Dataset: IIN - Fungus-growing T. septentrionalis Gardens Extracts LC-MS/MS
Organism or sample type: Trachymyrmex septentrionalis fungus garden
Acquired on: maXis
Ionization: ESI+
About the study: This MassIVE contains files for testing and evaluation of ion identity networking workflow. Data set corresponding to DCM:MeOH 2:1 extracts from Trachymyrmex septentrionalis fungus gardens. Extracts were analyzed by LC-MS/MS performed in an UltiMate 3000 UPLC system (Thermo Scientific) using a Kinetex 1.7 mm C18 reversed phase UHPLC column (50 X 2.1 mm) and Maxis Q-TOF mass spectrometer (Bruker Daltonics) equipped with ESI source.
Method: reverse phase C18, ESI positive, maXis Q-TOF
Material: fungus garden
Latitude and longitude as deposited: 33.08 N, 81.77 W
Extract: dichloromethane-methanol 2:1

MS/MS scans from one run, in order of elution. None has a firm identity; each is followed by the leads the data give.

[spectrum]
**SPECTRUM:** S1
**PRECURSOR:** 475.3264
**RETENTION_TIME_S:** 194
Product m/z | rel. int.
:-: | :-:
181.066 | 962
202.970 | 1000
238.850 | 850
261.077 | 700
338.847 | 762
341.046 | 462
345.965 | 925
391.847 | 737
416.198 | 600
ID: Ion formula probably C24H44N4NaO4+. This ion alone may not settle the call.

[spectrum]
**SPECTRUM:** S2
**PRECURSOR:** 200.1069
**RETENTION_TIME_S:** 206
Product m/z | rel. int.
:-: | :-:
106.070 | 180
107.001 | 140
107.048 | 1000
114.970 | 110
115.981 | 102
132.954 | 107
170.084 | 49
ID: Ion formula probably C13H14NO+. A better scan would help confirm this. Much of the strong signal is not assigned to this ion.

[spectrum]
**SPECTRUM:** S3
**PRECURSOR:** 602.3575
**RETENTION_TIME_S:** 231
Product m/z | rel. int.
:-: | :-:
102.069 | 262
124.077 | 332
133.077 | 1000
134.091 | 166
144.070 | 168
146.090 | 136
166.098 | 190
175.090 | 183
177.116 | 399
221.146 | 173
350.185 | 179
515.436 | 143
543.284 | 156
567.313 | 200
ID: Neutral losses: C3H9N to 543.284. By mass alone: 124.077 C7H10NO+.

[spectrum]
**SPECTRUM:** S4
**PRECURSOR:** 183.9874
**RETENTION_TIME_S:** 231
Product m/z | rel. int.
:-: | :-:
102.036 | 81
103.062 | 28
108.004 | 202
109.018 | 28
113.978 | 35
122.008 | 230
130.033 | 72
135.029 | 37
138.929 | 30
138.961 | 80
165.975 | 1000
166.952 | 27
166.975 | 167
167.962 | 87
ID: Ion formula probably C7H6NOS2+. This spectrum alone may not be enough to confirm it.

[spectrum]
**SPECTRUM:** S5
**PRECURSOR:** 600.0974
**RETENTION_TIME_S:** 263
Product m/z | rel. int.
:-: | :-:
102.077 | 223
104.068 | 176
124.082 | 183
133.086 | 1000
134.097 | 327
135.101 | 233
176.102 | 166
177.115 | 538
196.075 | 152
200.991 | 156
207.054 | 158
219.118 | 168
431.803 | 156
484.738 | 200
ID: By mass alone: 135.101 C6H15O3+, 134.097 C9H12N+.

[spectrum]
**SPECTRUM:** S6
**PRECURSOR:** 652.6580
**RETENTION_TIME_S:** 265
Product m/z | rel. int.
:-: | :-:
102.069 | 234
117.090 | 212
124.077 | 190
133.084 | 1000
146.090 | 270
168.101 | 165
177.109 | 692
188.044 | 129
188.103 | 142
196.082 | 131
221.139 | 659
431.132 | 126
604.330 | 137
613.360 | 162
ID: Ion formula probably C42H86NO3+. This spectrum alone may not be enough to confirm it. Much of the strong signal is not assigned to this ion.

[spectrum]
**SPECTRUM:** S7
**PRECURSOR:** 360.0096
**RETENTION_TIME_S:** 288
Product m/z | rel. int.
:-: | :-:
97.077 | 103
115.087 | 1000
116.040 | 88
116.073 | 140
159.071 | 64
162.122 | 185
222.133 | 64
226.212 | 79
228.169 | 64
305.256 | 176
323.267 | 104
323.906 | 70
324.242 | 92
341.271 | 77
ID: By mass alone: 115.087 C5H11N2O+, 97.077 C5H9N2+.

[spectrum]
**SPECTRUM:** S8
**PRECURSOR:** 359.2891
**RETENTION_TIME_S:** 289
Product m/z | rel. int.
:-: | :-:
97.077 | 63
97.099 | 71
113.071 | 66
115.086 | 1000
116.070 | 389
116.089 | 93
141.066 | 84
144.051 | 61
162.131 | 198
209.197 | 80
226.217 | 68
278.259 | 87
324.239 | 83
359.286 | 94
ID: Formula candidates: C19H39N2O4+ 0.17. By mass alone: 116.070 C5H10NO2+, 115.086 C5H11N2O+, 113.071 C5H9N2O+, 97.077 C5H9N2+.

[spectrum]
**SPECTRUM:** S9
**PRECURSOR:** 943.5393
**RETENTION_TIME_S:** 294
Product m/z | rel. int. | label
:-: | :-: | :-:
124.124 | 169 | 
141.022 | 604 | 
189.168 | 183 | 
203.179 | 273 | C15H23+
207.175 | 176 | C14H23O+
247.212 | 172 | 
288.232 | 234 | C19H30NO+
405.357 | 234 | C23H49O5+
423.365 | 1000 | C30H47O+
424.368 | 352 | 
441.375 | 622 | C30H49O2+
442.377 | 330 | 
442.405 | 256 | C30H52NO+
599.394 | 430 | 
ID: Ion formula probably C47H79N2O17+.

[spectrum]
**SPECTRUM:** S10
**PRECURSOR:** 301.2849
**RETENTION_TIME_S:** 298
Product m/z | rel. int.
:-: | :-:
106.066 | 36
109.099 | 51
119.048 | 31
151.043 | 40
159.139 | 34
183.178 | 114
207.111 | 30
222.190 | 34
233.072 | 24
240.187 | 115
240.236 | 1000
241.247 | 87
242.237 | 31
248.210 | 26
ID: Ion C17H37N2O2+, likely [M+H]+ of C17H36N2O2; structure open. Much of the strong signal is not assigned to this ion.

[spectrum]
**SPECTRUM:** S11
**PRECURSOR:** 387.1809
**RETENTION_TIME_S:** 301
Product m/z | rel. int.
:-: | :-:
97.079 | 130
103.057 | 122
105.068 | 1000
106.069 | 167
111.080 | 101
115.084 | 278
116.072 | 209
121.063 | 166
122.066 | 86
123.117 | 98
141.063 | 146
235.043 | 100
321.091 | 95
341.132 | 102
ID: Ion formula probably C22H27O6+. Much of the strong signal is not assigned to this ion.

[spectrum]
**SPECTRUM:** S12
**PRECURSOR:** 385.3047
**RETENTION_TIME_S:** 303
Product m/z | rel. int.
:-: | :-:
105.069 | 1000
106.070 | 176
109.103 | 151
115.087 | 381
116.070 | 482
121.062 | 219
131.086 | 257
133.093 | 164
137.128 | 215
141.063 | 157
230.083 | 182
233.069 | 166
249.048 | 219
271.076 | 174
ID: Formula candidates: C21H41N2O4+ 0.09. By mass alone: 131.086 C10H11+, 116.070 C5H10NO2+, 115.087 C5H11N2O+.

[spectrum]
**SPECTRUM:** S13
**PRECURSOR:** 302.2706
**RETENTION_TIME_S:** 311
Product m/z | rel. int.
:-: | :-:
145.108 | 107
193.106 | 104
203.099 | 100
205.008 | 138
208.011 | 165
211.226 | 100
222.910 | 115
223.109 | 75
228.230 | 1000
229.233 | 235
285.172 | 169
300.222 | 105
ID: Formula candidates: C17H36NO3+ 0.10.

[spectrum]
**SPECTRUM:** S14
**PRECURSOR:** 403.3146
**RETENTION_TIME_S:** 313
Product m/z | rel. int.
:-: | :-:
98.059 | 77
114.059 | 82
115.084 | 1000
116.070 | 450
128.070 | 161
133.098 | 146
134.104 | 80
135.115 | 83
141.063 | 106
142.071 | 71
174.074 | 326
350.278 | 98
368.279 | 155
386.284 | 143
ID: The ion is C21H43N2O5+. A better scan would help confirm this.

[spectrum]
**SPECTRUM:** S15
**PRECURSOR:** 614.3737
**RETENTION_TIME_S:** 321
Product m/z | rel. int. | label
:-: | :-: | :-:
182.153 | 475 | 
210.149 | 741 | C12H20NO2+
231.169 | 507 | 
258.103 | 262 | 
269.190 | 325 | C19H25O+
279.169 | 580 | 
297.178 | 1000 | 
338.208 | 275 | C17H28N3O4+
348.194 | 671 | C18H26N3O4+
349.195 | 278 | 
366.201 | 785 | 
367.202 | 356 | 
384.206 | 268 | C13H30N5O8+
455.282 | 261 | 
ID: Ion formula probably C29H52N5O9+.
Structure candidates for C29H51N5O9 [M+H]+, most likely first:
- Stephensiolide B, CCCCCCCC(=O)NC1C(=O)NC(CO)C(=O)NC(CO)C(=O)NC(C(C)C)C(=O)NC(C(C)CC)C(=O)OC1C (29%)
- other (71%)

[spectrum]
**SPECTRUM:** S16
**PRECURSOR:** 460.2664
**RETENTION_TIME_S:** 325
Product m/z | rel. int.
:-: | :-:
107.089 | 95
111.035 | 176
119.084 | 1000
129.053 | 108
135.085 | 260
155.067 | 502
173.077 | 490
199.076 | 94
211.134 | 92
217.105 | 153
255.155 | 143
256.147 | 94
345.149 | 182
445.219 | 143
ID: The ion is C26H38NO6+. A better scan would help confirm this. Much of the strong signal is not assigned to this ion.

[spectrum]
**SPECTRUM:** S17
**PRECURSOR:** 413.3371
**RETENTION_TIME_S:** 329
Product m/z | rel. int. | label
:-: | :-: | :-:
95.088 | 74 | 
115.059 | 94 | 
115.086 | 1000 | C5H11N2O+
116.072 | 466 | C5H10NO2+
119.083 | 70 | 
133.103 | 96 | 
141.066 | 136 | C6H9N2O2+
147.120 | 83 | 
158.089 | 70 | 
359.304 | 80 | C23H39N2O+ (3 H2O lost)
360.306 | 68 | 
377.338 | 150 | 
378.297 | 94 | 
397.296 | 66 | 
ID: Ion C23H45N2O4+, likely [M+H]+ of C23H44N2O4; structure open.
Structure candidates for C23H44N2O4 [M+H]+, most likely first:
- 2,5-bis(nonanoylamino)pentanoic acid, CCCCCCCCC(=O)NCCCC(NC(=O)CCCCCCCC)C(=O)O (29%)
- CCCCCCCC(=O)CCCCCCCCCC(=O)NC(CCCN)C(=O)O (in silico) (5%)
- CCCCCCCCCC(=O)CCCCCCCC(=O)NC(CCCN)C(=O)O (in silico) (4%)
- other (62%)

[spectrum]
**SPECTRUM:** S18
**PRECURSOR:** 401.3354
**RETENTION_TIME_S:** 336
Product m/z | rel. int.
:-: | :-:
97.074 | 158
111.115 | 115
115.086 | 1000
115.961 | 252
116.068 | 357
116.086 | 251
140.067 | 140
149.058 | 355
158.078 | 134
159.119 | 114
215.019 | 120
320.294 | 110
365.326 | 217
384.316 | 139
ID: By mass alone: 115.086 C5H11N2O+, 111.115 C8H15+.

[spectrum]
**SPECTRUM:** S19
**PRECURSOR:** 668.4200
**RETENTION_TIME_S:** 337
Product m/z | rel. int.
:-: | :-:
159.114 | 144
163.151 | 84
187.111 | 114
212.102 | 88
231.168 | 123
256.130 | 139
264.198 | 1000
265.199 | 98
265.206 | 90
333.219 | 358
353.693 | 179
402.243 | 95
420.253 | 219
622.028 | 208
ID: Ion formula probably C33H58N5O9+.

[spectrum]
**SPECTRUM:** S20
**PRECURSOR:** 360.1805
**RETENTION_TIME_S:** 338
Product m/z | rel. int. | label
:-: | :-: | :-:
105.033 | 262 | C7H5O+
106.035 | 58 | 
121.030 | 21 | 
149.059 | 1000 | C9H9O2+
150.061 | 118 | 
203.870 | 21 | 
ID: Ion formula probably C20H26NO5+.

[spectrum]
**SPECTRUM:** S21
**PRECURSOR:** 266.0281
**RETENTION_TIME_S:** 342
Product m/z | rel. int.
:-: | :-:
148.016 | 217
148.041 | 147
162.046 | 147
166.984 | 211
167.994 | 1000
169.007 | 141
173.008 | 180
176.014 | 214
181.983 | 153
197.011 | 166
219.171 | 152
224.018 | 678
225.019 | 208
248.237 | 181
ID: Ion formula probably C12H12NO2S2+. A better scan would help confirm this.

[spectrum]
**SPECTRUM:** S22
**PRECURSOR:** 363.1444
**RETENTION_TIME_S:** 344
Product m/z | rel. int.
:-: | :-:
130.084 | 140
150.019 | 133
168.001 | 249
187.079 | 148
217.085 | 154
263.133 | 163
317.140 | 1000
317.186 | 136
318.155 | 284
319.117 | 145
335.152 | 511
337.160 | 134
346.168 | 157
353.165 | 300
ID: Neutral losses: CH2O2 to 317.140, C6H10O4 to 217.085.

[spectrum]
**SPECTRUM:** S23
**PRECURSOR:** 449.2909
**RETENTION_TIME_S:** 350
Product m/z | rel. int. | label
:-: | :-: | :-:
100.111 | 281 | C6H14N+ (piece *NC1CCCCC1)
106.065 | 903 | C7H8N+
107.063 | 181 | 
132.044 | 1000 | C8H6NO+
149.072 | 277 | C8H9N2O+
225.103 | 390 | C14H13N2O+
242.130 | 255 | 
268.114 | 222 | 
269.108 | 214 | 
324.207 | 752 | C20H26N3O+ (piece *Nc1ccc(Cc2ccc(NC(=O)NC3CCCCC3)cc2)cc1)
325.215 | 125 | C22H29O2+ (C5H8N4 lost)
350.183 | 619 | C21H24N3O2+ (piece *C(=O)Nc1ccc(Cc2ccc(NC(=O)NC3CCCCC3)cc2)cc1)
353.250 | 298 | C24H33O2+ (C3H4N4 lost)
367.218 | 290 | C26H27N2+ (CH10N2O2 lost)
ID: [M+H]+ of C27H36N4O2, probably O=C(Nc1ccc(Cc2ccc(NC(=O)NC3CCCCC3)cc2)cc1)NC1CCCCC1. Likely class: Benzene and substituted derivatives.
Structure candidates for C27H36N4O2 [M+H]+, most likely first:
- O=C(Nc1ccc(Cc2ccc(NC(=O)NC3CCCCC3)cc2)cc1)NC1CCCCC1 (71%)
- other (29%)

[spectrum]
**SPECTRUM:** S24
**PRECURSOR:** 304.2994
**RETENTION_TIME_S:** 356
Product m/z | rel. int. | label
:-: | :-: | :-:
136.117 | 28 | 
151.074 | 33 | 
166.965 | 31 | 
177.094 | 28 | 
191.111 | 21 | 
212.235 | 1000 | C14H30N+ (C7H8 lost)
213.239 | 204 | 
230.856 | 21 | 
234.167 | 27 | 
302.306 | 25 | 
304.296 | 489 | 
ID: The ion is C21H38N+. A better scan would help confirm this.

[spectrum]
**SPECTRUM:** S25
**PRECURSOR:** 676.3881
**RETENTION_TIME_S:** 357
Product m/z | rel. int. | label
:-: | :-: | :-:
184.070 | 27 | 
413.200 | 25 | 
478.254 | 75 | 
479.261 | 24 | 
531.327 | 25 | 
559.311 | 29 | 
577.326 | 160 | C29H45N4O8+ (C3H10NNaO lost)
578.336 | 66 | 
579.331 | 23 | 
614.327 | 26 | 
633.378 | 24 | C31H54N4NaO8+ (HNCO lost)
658.377 | 42 | C32H53N5NaO8+ (H2O lost)
659.368 | 18 | 
676.390 | 1000 | C32H55N5NaO9+ precursor
ID: Ion formula probably C32H55N5NaO9+.

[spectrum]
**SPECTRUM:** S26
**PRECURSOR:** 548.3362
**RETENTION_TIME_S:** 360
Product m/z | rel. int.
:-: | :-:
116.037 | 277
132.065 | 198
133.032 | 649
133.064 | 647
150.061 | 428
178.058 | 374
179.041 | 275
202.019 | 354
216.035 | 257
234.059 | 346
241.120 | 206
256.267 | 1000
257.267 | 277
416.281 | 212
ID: By mass alone: 132.065 C5H10NO3+.

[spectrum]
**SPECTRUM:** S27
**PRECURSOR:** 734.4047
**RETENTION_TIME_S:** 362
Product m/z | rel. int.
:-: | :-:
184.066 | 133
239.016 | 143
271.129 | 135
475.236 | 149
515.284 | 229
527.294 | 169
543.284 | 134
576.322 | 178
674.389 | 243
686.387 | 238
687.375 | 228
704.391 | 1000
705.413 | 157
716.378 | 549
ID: Neutral losses: CH2O to 704.391.

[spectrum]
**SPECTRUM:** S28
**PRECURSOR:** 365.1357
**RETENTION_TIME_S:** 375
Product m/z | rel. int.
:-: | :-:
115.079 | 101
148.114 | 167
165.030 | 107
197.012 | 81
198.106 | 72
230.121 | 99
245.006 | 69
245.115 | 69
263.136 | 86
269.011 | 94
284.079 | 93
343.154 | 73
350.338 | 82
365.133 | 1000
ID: The ion is C20H22NaO5+. This ion alone may not settle the call.

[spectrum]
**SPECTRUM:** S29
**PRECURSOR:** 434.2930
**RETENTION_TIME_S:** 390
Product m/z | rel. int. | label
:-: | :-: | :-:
107.016 | 42 | C3H7O2S+
120.012 | 126 | C3H6NO2S+
122.019 | 45 | 
133.043 | 42 | 
161.029 | 42 | 
179.038 | 1000 | C6H11O4S+
180.040 | 100 | 
196.063 | 151 | C6H14NO4S+
256.263 | 92 | C16H34NO+ (C6H10O4S lost)
278.253 | 38 | 
280.269 | 54 | 
326.270 | 161 | C19H36NO3+ (C3H8O2S lost)
327.276 | 58 | 
358.241 | 120 | C19H36NO3S+ (C3H8O2 lost)
ID: Ion C22H44NO5S+, likely [M+H]+ of C22H43NO5S; structure open.
Structure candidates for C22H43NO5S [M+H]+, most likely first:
- CCCCCCCCCCCCCCCC(=O)NC(CSCC(O)CO)C(=O)O (24%)
- CCCCCCCCCCCCCCCC(=O)NC(CSC(C)C(O)O)C(=O)O (7%)
- 4-ethylsulfonyl-2-(hexadecanoylamino)butanoic acid, CCCCCCCCCCCCCCCC(=O)NC(CCS(=O)(=O)CC)C(=O)O (4%)
- other (65%)
